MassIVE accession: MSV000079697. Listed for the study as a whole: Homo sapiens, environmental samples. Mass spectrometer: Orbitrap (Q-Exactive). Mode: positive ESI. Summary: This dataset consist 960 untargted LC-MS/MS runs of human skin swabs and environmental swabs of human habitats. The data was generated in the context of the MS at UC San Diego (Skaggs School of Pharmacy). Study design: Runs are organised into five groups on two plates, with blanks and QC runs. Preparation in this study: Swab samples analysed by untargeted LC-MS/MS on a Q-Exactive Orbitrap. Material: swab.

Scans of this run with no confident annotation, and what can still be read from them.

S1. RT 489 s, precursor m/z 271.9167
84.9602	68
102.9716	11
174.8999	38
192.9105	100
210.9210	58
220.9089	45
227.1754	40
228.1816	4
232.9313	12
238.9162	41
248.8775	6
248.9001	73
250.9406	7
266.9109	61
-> Reads as inorganic or metal-containing ion. Confidence 0.80.

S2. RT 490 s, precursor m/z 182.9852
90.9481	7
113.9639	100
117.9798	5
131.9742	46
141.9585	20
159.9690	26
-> Reads as inorganic or metal-containing ion. Confidence 0.80.

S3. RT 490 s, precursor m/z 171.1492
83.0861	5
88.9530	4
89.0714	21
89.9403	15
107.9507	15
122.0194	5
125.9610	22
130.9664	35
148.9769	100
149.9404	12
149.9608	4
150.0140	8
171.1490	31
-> Tentative composition C9H19N2O+. This spectrum alone may not be enough to confirm it. Some main peaks are unassigned, so the spectrum may be mixed.

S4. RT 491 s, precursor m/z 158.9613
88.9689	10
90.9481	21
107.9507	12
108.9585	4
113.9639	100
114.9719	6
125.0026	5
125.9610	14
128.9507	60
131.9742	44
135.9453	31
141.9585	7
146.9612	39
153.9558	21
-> Reads as inorganic or metal-containing ion. Confidence 0.80.

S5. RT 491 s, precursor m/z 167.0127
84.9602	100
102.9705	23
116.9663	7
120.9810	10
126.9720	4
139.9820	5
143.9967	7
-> Reads as inorganic or metal-containing ion. Confidence 0.80.

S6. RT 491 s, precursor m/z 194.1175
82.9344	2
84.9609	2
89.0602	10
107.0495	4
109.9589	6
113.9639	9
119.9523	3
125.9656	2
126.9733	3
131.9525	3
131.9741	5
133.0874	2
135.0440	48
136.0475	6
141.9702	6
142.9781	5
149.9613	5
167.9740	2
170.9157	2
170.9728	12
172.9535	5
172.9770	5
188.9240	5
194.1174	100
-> Tentative composition C11H16NO2+.

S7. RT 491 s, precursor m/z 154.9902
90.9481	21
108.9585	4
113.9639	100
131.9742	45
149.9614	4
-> Reads as inorganic or metal-containing ion. Confidence 0.80.

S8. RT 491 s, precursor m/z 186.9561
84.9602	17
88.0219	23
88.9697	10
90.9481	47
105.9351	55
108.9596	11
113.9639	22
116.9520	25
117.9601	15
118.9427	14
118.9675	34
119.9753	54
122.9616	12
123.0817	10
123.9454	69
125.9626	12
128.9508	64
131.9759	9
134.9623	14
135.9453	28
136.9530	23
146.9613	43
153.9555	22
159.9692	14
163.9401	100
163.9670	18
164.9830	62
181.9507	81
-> Reads as inorganic or metal-containing ion. Confidence 0.80.

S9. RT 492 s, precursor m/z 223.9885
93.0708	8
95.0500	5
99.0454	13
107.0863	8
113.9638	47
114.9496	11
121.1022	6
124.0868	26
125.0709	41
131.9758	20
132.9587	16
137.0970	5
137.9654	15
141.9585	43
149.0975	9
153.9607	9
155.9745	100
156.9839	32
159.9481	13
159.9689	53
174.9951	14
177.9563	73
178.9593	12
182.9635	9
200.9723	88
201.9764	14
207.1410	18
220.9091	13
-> Reads as inorganic or metal-containing ion. Confidence 0.80.

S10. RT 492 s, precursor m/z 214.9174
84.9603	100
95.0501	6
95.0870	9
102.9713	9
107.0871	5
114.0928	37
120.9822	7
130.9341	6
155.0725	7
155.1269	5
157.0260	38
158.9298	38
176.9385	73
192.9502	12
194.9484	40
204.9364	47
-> Reads as inorganic or metal-containing ion. Confidence 0.80.

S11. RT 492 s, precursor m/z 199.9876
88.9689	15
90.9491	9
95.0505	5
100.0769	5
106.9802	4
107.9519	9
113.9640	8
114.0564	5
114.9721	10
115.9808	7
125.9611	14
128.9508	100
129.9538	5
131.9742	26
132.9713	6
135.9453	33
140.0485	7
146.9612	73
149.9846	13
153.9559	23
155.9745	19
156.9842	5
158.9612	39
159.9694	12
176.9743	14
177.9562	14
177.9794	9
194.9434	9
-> Reads as inorganic or metal-containing ion. Confidence 0.80.

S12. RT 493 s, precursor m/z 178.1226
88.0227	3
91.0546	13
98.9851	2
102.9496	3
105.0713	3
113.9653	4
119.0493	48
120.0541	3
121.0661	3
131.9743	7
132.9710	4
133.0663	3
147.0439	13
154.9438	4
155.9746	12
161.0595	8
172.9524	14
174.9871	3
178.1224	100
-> Tentative composition C11H16NO+. Confidence 0.87.
Peak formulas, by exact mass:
  91.0546 C7H7+ (C4H9NO lost)
  119.0493 C8H7O+ (C3H9N lost)
  178.1224 C11H16NO+ (precursor)

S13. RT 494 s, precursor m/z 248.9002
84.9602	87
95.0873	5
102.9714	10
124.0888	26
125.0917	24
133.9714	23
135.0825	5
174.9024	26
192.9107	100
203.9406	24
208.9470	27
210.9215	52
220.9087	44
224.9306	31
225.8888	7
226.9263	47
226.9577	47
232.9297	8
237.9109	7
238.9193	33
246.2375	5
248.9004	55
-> Reads as inorganic or metal-containing ion. Confidence 0.80.

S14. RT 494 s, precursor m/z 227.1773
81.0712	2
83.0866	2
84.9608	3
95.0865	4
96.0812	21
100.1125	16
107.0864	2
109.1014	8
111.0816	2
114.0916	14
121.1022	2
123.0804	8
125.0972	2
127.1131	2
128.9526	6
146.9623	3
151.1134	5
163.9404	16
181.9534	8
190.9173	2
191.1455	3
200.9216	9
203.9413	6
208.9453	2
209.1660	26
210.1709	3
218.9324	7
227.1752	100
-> Tentative composition C12H23N2O2+. Confidence 0.83.
Peak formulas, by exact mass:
  95.0865 C7H11+ (C5H12N2O2 lost)
  96.0812 C6H10N+ (C6H13NO2 lost)
  100.1125 C6H14N+ (C6H9NO2 lost)
  107.0864 C8H11+ (C4H12N2O2 lost)
  109.1014 C8H13+ (C4H10N2O2 lost)
  114.0916 C6H12NO+ (C6H11NO lost)
  209.1660 C12H21N2O+ (H2O lost)
  227.1752 C12H23N2O2+ (precursor)

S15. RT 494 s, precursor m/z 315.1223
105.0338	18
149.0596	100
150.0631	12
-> Likely Diethylene glycol dibenzoate, O=C(OCCOCCOC(=O)c1ccccc1)c1ccccc1 or a close isomer (C18H18O5, [M+H]+). Confidence 0.89.
Peak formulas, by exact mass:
  105.0338 C7H5O+
  149.0596 C9H9O2+ (C9H10O3 lost)
Chance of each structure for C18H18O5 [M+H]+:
  Diethylene glycol dibenzoate, O=C(OCCOCCOC(=O)c1ccccc1)c1ccccc1: 0.42
  other: 0.58
